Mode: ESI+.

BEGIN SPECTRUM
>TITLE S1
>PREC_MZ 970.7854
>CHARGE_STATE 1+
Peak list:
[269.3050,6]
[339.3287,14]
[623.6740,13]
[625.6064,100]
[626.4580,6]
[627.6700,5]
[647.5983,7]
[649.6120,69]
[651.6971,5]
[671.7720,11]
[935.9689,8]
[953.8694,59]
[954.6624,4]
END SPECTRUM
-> Tentative composition C63H104NO6+. This scan alone may not settle the call. Observed at 1621 s.

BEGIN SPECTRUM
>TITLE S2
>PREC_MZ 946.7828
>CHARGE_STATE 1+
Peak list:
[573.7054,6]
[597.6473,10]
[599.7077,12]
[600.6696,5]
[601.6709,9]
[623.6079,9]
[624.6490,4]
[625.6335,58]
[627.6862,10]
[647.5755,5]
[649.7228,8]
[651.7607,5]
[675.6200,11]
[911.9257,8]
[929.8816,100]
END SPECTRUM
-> Tentative composition C61H104NO6+. This scan alone may not settle the call. Observed at 1623 s.

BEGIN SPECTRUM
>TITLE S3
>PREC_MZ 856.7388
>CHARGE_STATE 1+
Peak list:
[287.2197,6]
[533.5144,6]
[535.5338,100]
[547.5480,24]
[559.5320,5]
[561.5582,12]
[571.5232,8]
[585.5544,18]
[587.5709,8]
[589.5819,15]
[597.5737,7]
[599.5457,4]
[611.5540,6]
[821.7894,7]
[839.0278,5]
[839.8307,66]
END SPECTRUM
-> Tentative composition C54H98NO6+. Observed at 1625 s.

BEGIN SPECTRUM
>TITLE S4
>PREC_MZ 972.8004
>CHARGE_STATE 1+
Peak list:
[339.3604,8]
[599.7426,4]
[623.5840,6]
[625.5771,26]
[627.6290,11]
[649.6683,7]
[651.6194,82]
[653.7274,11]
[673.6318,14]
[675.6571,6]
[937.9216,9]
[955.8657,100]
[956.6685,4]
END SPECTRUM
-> Tentative composition C63H106NO6+. Observed at 1633 s.

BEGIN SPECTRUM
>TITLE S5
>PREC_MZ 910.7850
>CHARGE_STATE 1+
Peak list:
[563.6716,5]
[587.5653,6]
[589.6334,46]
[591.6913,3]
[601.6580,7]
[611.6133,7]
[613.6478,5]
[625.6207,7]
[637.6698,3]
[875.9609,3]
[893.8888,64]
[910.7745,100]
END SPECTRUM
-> Tentative composition C58H104NO6+. Observed at 1655 s.

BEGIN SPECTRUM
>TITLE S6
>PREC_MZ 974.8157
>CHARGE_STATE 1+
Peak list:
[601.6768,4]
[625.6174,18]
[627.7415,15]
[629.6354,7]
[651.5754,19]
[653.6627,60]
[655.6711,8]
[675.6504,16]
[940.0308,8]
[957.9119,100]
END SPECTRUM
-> Tentative composition C63H108NO6+. Observed at 1657 s.

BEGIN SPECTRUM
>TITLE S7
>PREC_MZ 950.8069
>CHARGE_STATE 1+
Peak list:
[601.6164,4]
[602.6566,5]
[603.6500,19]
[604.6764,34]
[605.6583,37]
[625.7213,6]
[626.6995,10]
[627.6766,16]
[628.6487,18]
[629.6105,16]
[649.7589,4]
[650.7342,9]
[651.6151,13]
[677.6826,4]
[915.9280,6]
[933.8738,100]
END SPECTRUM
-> Tentative composition C61H106NO6+. The selected precursor is its M+2 isotope peak. Observed at 1659 s.

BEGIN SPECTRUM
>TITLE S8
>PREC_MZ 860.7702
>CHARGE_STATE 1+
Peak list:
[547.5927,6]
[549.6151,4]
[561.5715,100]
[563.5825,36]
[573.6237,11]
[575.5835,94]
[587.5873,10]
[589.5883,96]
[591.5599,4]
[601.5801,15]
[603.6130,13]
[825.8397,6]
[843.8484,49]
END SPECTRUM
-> Tentative composition C54H102NO6+. Observed at 1661 s.

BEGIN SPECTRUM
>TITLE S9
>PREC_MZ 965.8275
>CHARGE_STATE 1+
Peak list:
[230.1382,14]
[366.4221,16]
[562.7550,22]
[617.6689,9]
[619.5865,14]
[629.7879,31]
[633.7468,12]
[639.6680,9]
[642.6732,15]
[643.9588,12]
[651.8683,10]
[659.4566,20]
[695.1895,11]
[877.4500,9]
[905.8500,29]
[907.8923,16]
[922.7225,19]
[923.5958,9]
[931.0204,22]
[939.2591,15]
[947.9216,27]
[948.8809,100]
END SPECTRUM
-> Tentative composition C61H109N2O6+. This ion alone may not settle the call. Observed at 1670 s.

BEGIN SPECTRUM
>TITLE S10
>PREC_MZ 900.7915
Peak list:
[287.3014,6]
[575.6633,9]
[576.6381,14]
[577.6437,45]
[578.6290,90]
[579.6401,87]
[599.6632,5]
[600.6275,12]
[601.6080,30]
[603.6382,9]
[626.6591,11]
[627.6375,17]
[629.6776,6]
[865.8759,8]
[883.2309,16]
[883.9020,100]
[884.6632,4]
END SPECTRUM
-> Tentative composition C57H104NO6+. The selected precursor is its M+2 isotope peak. Observed at 1672 s.

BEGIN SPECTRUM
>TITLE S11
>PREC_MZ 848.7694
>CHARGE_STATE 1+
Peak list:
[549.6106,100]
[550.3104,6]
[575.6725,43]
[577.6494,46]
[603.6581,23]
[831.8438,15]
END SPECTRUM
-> The ion is C53H102NO6+. This scan alone may not settle the call. Observed at 1672 s.

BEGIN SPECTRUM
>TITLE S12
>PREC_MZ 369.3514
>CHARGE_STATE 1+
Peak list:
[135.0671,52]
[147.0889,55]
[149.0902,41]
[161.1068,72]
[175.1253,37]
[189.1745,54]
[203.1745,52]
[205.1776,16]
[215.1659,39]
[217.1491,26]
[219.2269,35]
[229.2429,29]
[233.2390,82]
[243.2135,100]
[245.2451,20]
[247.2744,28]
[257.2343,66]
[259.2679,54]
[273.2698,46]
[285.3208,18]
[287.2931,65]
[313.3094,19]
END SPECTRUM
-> The ion is C27H45+. This scan alone may not settle the call. Much of the strong signal is not assigned to this ion. Observed at 1677 s.

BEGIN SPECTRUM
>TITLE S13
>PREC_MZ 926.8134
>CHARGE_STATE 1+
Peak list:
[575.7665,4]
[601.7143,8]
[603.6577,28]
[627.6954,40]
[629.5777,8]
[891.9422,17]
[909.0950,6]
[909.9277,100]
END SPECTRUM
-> Tentative composition C59H108NO6+. This scan alone may not settle the call. Much of the strong signal is not assigned to this ion. Observed at 1682 s.

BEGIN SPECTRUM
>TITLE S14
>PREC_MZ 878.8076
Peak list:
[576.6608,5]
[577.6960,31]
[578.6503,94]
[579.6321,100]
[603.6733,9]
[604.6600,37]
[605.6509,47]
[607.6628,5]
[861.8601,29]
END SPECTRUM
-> The ion is C55H106NO6+. The selected precursor is its M+2 isotope peak. Observed at 1703 s.

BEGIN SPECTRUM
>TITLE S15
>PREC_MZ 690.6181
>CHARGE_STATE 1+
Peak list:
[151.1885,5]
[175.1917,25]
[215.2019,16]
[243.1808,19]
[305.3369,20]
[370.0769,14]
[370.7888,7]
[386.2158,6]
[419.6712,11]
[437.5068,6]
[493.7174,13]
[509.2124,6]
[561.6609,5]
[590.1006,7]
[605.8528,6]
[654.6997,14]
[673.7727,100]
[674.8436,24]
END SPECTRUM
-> Tentative composition C47H80NO2+. This scan alone may not settle the call. Observed at 1706 s.

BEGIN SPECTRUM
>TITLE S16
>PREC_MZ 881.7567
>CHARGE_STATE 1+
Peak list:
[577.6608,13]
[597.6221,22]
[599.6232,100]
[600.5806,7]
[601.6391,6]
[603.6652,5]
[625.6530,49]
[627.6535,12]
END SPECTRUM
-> The ion is C55H102NaO6+. This scan alone may not settle the call. Observed at 1712 s.

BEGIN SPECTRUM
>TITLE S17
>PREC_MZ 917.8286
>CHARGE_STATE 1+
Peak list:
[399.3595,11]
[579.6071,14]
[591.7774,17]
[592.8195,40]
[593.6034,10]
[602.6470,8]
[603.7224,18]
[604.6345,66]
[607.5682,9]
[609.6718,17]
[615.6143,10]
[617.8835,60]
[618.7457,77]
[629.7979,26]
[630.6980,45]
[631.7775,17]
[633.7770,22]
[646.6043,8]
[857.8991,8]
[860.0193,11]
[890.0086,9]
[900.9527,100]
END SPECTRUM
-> The ion is C57H109N2O6+. This ion alone may not settle the call. Observed at 1715 s.

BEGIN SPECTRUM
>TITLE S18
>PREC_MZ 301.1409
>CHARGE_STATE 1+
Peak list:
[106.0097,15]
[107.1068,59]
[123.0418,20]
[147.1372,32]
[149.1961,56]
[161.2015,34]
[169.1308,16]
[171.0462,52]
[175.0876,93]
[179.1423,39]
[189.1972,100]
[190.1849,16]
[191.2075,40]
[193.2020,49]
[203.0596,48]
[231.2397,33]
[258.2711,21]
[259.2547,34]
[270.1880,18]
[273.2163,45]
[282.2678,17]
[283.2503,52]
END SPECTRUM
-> Tentative composition C16H22NaO4+. This scan alone may not settle the call. Much of the strong signal is not assigned to this ion. Observed at 1731 s.

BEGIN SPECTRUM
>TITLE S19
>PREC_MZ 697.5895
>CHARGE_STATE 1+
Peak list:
[147.1172,6] "C11H15+"
[161.1326,5] "C12H17+"
[329.2456,100] "C20H34NaO2+"
[369.3520,13] "C27H45+"
[697.5898,77] "C47H78NaO2+ (precursor)"
END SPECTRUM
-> Ion C47H78NaO2+, likely [M+Na]+ of C47H78O2; structure open. Class: Steroids and steroid derivatives. Observed at 1736 s.

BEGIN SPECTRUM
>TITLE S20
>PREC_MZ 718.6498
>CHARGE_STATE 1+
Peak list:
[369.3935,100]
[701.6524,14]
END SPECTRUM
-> Tentative composition C49H84NO2+. Observed at 1738 s.

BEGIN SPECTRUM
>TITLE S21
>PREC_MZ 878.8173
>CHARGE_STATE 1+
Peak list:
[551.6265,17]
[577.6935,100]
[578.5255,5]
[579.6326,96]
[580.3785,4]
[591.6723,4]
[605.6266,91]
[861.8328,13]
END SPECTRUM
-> Tentative composition C55H108NO6+. Observed at 1739 s.

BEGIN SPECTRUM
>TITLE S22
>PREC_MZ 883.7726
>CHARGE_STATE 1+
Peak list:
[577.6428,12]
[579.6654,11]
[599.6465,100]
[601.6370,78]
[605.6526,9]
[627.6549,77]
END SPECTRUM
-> The ion is C55H104NaO6+. This scan alone may not settle the call. Observed at 1744 s.

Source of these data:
Organism: Homo sapiens
Acquired on: LTQ Orbitrap Velos
Strain: Huh7 cell line
Material: cultured cells (lipid extract)
Method: positive ion mode lipidomics, LC-MS/MS
Time: 72 h
Dose: 5 uM
Title: A global lipid map defines a network essential for Zika virus replication
Keywords: lipidomics, Zika virus
